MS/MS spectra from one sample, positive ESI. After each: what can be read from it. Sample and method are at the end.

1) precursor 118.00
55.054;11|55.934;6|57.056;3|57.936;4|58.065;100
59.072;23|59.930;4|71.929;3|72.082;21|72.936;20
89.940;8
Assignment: Reads as inorganic or metal-containing ion. A better scan would help confirm this. Retention 1.8 min.

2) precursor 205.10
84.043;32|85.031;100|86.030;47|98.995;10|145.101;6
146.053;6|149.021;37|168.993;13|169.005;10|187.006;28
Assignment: Reads as inorganic or metal-containing ion. A better scan would help confirm this. Retention 1.8 min.

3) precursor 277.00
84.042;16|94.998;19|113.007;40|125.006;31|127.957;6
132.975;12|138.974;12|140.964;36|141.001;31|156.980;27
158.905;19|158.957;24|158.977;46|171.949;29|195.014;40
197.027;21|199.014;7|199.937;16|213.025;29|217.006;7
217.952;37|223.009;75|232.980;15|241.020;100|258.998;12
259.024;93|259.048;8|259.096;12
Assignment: Reads as inorganic or metal-containing ion. A better scan would help confirm this. Retention 1.9 min.

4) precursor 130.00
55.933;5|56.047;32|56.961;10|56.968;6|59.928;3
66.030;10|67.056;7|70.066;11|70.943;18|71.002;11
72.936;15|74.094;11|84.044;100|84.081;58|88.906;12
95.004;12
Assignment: Reads as inorganic or metal-containing ion. A better scan would help confirm this. Retention 1.9 min.

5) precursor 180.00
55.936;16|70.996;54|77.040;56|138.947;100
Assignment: Reads as inorganic or metal-containing ion. A better scan would help confirm this. Retention 1.9 min.

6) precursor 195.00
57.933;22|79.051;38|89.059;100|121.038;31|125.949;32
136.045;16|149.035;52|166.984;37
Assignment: Reads as inorganic or metal-containing ion. A better scan would help confirm this. Retention 1.9 min.

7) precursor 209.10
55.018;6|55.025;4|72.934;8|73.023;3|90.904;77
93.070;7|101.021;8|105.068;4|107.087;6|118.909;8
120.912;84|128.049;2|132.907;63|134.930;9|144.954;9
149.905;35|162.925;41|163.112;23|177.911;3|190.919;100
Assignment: Reads as inorganic or metal-containing ion. Retention 1.9 min.

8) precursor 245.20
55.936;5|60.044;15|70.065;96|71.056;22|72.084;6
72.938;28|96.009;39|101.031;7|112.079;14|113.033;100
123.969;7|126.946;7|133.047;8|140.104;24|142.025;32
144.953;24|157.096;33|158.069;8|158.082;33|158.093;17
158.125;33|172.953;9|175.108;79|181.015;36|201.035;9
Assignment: Reads as inorganic or metal-containing ion. A better scan would help confirm this. Retention 1.9 min.

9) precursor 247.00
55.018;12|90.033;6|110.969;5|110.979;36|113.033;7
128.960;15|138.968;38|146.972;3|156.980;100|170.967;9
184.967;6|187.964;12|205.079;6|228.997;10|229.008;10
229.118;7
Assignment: Reads as inorganic or metal-containing ion. Retention 1.9 min.

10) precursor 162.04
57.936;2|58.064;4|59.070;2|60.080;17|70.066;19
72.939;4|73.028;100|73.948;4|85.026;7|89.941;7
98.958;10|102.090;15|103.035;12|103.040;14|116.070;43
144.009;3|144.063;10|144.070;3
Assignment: Unknown. Retention 1.9 min.

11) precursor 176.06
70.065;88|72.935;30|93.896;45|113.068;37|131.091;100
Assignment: Reads as inorganic or metal-containing ion. A better scan would help confirm this. Retention 1.9 min.

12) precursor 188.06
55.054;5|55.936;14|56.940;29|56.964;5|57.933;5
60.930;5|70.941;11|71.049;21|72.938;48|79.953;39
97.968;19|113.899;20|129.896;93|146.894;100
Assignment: Reads as inorganic or metal-containing ion. Retention 1.9 min.

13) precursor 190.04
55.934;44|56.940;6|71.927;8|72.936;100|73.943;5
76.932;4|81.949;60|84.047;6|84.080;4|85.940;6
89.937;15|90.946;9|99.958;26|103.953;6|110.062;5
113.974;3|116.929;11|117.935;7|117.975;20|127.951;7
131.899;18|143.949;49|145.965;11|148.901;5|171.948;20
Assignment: Reads as inorganic or metal-containing ion. Retention 1.9 min.

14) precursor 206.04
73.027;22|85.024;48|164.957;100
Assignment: Reads as inorganic or metal-containing ion. A better scan would help confirm this. Retention 1.9 min.

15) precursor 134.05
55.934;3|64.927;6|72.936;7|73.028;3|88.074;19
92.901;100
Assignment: Reads as inorganic or metal-containing ion. Retention 1.9 min.

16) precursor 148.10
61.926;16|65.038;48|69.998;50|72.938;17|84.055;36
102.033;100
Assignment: Reads as inorganic or metal-containing ion. A better scan would help confirm this. Retention 1.9 min.

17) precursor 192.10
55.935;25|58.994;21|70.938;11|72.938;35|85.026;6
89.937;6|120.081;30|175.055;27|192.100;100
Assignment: Reads as inorganic or metal-containing ion. A better scan would help confirm this. The spectrum may be mixed. Retention 1.9 min.

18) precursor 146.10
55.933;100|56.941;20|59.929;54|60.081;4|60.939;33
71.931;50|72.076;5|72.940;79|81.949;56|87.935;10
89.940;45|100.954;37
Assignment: Reads as inorganic or metal-containing ion. The spectrum may be mixed. Retention 1.9 min.

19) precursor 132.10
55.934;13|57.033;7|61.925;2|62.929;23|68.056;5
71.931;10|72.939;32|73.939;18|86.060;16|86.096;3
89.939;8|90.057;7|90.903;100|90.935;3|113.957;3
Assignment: No confident match or formula. The spectrum may be mixed. Retention 1.9 min.

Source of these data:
Species: Mus musculus
Instrument: ABI Sciex 5600 TripleTOF
Treatment: PCB126
Genotype: wild type
Material: serum
Run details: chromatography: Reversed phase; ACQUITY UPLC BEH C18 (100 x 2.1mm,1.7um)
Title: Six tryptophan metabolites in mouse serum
